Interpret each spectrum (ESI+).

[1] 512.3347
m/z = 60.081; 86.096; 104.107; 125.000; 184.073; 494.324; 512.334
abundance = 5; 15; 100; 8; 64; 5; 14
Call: Tentatively the lipid LPC 16:0;O (C24H50NO8P, [M+H]+). Eluted at 346 s.
Peak assignments: 512.334 C24H51NO8P+ (precursor); 494.324 C24H49NO7P+ (loss of H2O); 184.073 C5H15NO4P+; 125.000 C2H6O4P+; 104.107 C5H14NO+; 86.096 C5H12N+; 60.081 C3H10N+

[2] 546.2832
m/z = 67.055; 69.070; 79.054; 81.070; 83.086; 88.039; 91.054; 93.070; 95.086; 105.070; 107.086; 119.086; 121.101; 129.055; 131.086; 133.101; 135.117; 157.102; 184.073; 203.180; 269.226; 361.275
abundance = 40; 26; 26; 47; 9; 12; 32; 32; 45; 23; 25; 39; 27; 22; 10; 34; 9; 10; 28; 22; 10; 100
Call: Tentatively the lipid LPS 20:4 (C26H44NO9P, [M+H]+). Eluted at 354 s.
Peak assignments: 361.275 C23H37O3+; 269.226 C20H29+; 203.180 C15H23+; 184.073 C5H15NO4P+; 157.102 C12H13+; 135.117 C10H15+; 133.101 C10H13+; 131.086 C10H11+; 129.055 C6H9O3+; 121.101 C9H13+; 119.086 C9H11+; 107.086 C8H11+; 105.070 C8H9+; 95.086 C7H11+; 93.070 C7H9+; 91.054 C7H7+; 88.039 C3H6NO2+; 83.086 C6H11+; 81.070 C6H9+; 79.054 C6H7+; 69.070 C5H9+; 67.055 C5H7+

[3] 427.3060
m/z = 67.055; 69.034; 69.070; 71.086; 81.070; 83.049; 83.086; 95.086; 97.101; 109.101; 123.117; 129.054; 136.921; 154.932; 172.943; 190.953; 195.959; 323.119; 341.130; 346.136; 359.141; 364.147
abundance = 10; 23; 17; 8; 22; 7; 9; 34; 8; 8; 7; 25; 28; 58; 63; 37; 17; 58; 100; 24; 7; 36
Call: Composition C24H43O6+; not identified further. A better scan would help confirm this. Much of the strong signal is not assigned to this ion. Eluted at 349 s.

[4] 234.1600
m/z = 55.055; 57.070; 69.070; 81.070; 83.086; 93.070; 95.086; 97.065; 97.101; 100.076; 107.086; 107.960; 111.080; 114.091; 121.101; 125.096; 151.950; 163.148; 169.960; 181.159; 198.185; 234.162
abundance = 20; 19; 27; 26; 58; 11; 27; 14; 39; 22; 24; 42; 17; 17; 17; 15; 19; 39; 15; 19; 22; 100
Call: Fragments with one fitting formula: 163.148 C12H19+, 125.096 C8H13O+, 121.101 C9H13+, 114.091 C6H12NO+, 107.086 C8H11+, 100.076 C5H10NO+, 97.101 C7H13+, 97.065 C6H9O+, 95.086 C7H11+, 93.070 C7H9+, 83.086 C6H11+, 81.070 C6H9+, 69.070 C5H9+, 57.070 C4H9+, 55.055 C4H7+. Eluted at 341 s.

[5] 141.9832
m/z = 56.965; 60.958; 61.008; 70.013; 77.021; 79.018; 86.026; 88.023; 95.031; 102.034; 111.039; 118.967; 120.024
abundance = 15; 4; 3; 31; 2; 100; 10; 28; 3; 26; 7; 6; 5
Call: Fragments with one fitting formula: 79.018 C5H3O+. Eluted at 343 s.

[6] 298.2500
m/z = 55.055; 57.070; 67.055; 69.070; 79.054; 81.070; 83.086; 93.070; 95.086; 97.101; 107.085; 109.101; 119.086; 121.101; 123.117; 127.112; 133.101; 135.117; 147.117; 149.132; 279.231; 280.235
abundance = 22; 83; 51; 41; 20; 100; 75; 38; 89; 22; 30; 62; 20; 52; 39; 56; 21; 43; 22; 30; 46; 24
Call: Ranked ion formulas (unconfirmed): C16H32N3O2+ 0.10. Fragments with one fitting formula: 149.132 C11H17+, 147.117 C11H15+, 135.117 C10H15+, 133.101 C10H13+, 127.112 C8H15O+, 123.117 C9H15+, 121.101 C9H13+, 119.086 C9H11+, 109.101 C8H13+, 107.085 C8H11+, 97.101 C7H13+, 95.086 C7H11+, 93.070 C7H9+, 83.086 C6H11+, 81.070 C6H9+, 79.054 C6H7+, 69.070 C5H9+, 67.055 C5H7+, 57.070 C4H9+, 55.055 C4H7+. Eluted at 349 s.

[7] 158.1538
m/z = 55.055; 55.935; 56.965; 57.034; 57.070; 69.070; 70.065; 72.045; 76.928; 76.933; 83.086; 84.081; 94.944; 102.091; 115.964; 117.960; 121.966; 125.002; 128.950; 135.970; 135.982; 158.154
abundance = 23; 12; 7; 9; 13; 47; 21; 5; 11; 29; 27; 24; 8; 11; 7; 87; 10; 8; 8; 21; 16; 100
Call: Ion C9H20NO+, likely [M+H]+ of C9H19NO; structure open. Eluted at 341 s.

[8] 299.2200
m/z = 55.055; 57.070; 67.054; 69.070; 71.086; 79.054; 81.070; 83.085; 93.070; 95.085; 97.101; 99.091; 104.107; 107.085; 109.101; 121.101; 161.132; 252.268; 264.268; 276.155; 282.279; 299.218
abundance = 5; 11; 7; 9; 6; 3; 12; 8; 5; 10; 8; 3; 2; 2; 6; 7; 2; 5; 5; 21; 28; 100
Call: Ion C15H32NaO4+, likely [M+Na]+ of C15H32O4; structure open. This ion alone may not settle the call. Eluted at 354 s.
Peak assignments: 299.218 C15H32NaO4+ (precursor); 161.132 C12H17+; 121.101 C9H13+; 109.101 C8H13+; 107.085 C8H11+; 97.101 C7H13+; 95.085 C7H11+; 93.070 C7H9+; 83.085 C6H11+; 81.070 C6H9+; 79.054 C6H7+; 71.086 C5H11+; 69.070 C5H9+; 67.054 C5H7+; 57.070 C4H9+; 55.055 C4H7+

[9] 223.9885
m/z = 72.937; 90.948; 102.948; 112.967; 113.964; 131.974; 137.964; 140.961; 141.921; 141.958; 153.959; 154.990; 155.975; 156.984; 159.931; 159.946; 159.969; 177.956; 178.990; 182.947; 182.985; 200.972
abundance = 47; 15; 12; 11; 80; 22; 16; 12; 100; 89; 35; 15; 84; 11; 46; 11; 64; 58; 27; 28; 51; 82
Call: Reads as inorganic or metal-containing ion. Eluted at 344 s.

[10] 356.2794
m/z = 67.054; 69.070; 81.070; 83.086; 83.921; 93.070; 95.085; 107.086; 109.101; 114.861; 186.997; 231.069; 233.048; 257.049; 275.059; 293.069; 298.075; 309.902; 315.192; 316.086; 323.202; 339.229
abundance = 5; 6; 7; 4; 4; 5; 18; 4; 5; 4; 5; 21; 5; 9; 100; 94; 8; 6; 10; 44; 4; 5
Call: Fragments with one fitting formula: 109.101 C8H13+, 95.085 C7H11+, 93.070 C7H9+, 81.070 C6H9+, 69.070 C5H9+. Eluted at 352 s.

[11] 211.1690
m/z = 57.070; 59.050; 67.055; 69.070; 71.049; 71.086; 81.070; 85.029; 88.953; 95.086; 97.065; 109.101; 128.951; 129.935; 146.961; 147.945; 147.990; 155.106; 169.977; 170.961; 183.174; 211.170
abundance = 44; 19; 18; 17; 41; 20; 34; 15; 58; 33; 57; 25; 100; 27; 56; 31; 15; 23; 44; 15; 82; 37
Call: Best ion formula, uncertain: C13H23O2+. Eluted at 345 s.
Peak assignments: 211.170 C13H23O2+ (precursor); 183.174 C12H23O+ (loss of CO); 155.106 C9H15O2+ (loss of C4H8); 109.101 C8H13+; 97.065 C6H9O+; 95.086 C7H11+; 85.029 C4H5O2+; 81.070 C6H9+; 71.086 C5H11+; 71.049 C4H7O+; 69.070 C5H9+; 67.055 C5H7+; 59.050 C3H7O+; 57.070 C4H9+

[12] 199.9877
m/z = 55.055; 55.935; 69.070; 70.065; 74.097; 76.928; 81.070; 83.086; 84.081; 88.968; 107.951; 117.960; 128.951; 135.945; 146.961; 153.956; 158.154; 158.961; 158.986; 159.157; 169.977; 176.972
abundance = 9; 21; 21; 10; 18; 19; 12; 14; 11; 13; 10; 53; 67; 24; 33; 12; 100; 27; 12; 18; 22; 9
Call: Reads as inorganic or metal-containing ion. Eluted at 343 s.

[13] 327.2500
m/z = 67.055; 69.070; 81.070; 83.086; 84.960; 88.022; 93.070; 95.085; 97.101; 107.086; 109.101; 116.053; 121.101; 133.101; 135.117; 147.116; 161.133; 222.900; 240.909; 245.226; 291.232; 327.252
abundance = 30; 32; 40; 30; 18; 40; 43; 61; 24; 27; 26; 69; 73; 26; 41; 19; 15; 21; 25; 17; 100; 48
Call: Best ion formula, uncertain: C19H35O4+. Eluted at 343 s.
Peak assignments: 327.252 C19H35O4+ (precursor); 291.232 C19H31O2+ (loss of 2 H2O); 245.226 C18H29+ (loss of CH6O4); 161.133 C12H17+; 147.116 C11H15+; 135.117 C10H15+; 133.101 C10H13+; 121.101 C9H13+; 109.101 C8H13+; 107.086 C8H11+; 97.101 C7H13+; 95.085 C7H11+; 93.070 C7H9+; 83.086 C6H11+; 81.070 C6H9+; 69.070 C5H9+; 67.055 C5H7+

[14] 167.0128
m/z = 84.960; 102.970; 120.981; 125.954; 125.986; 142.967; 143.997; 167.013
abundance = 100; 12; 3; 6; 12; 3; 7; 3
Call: Reads as inorganic or metal-containing ion. Eluted at 343 s.

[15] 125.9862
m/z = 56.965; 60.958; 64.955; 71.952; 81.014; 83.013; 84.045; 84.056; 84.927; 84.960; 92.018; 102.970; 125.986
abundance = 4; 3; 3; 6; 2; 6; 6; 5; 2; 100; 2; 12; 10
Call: Reads as calcium adduct ion (CaC3H4NO2+). Eluted at 353 s.

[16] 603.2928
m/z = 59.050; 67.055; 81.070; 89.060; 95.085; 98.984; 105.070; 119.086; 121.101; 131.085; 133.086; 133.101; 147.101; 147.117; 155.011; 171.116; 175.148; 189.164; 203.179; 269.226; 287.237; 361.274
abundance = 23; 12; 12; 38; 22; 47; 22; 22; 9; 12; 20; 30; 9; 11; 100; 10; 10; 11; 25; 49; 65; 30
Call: Best ion formula, uncertain: C29H48O11P+. Eluted at 351 s.
Peak assignments: 361.274 C23H37O3+; 287.237 C20H31O+; 269.226 C20H29+; 203.179 C15H23+; 189.164 C14H21+; 175.148 C13H19+; 171.116 C13H15+; 155.011 C3H8O5P+; 147.117 C11H15+; 147.101 C7H15O3+; 133.101 C10H13+; 133.086 C6H13O3+; 131.085 C10H11+; 121.101 C9H13+; 119.086 C9H11+; 105.070 C8H9+; 98.984 H4O4P+; 95.085 C7H11+; 89.060 C4H9O2+; 81.070 C6H9+; 67.055 C5H7+; 59.050 C3H7O+

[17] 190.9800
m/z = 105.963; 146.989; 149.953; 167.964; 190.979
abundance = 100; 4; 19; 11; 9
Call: Reads as inorganic or metal-containing ion. Eluted at 349 s.

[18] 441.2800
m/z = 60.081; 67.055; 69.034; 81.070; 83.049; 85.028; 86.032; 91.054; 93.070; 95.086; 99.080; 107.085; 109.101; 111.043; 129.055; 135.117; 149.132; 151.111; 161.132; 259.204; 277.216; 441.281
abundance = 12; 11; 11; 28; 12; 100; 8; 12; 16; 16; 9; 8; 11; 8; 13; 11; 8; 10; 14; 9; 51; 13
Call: Fragments with one fitting formula: 161.132 C12H17+, 149.132 C11H17+, 135.117 C10H15+, 129.055 C6H9O3+, 109.101 C8H13+, 107.085 C8H11+, 99.080 C6H11O+, 95.086 C7H11+, 93.070 C7H9+, 91.054 C7H7+, 85.028 C4H5O2+, 83.049 C5H7O+, 81.070 C6H9+, 69.034 C4H5O+, 67.055 C5H7+, 60.081 C3H10N+. Eluted at 349 s.

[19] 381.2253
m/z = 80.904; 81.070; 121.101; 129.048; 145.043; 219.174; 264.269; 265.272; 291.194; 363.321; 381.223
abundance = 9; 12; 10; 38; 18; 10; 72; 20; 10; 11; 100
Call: Fragments with one fitting formula: 121.101 C9H13+, 81.070 C6H9+. Eluted at 350 s.

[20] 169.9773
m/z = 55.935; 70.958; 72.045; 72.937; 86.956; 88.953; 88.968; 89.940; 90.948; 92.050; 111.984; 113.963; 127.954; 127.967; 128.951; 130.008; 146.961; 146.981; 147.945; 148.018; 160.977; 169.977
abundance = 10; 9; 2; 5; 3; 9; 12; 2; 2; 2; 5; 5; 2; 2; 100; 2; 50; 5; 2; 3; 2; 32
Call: Reads as inorganic or metal-containing ion. Eluted at 342 s.

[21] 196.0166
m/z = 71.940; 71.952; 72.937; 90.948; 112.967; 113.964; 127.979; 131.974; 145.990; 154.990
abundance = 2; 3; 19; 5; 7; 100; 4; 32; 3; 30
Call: Reads as inorganic or metal-containing ion. Eluted at 347 s.

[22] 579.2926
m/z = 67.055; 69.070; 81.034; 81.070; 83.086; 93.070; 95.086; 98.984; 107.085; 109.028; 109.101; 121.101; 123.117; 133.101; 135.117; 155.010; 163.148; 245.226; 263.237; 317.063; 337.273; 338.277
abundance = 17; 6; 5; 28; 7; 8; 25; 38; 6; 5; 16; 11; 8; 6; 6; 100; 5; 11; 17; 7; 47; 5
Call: Best ion formula, uncertain: C27H48O11P+. Likely class: Glycerophospholipids. Eluted at 355 s.
Peak assignments: 337.273 C21H37O3+; 317.063 C9H18O10P+; 263.237 C18H31O+; 245.226 C18H29+; 163.148 C12H19+; 155.010 C3H8O5P+; 135.117 C10H15+; 133.101 C10H13+; 123.117 C9H15+; 121.101 C9H13+; 109.101 C8H13+; 109.028 C6H5O2+; 107.085 C8H11+; 98.984 H4O4P+; 95.086 C7H11+; 93.070 C7H9+; 83.086 C6H11+; 81.070 C6H9+; 81.034 C5H5O+; 69.070 C5H9+; 67.055 C5H7+

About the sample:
Organism or sample type: Mus musculus
Acquired on: Q Exactive
Extract: methanol-water (4:1)
Method: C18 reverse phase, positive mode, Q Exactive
Treatment: sleep deprivation
Strain: C57BL/6N
Material: serum
Title: ONR Primary - plasma
